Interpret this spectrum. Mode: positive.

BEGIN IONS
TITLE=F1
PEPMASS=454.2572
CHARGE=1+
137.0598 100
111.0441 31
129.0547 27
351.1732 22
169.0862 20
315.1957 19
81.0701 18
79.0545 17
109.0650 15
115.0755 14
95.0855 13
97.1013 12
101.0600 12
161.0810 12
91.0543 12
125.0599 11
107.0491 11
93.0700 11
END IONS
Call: Candidate ion formulas, none certain: C20H41NO8P+ (100% of fragment height); C27H36NO5+ (100% of fragment height). By mass alone: 129.0547 C6H9O3+, 111.0441 C6H7O2+, 81.0701 C6H9+. It comes off at 8.3 min.

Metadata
Source given for the study: environmental samples
MS platform: Q Exactive
Preparation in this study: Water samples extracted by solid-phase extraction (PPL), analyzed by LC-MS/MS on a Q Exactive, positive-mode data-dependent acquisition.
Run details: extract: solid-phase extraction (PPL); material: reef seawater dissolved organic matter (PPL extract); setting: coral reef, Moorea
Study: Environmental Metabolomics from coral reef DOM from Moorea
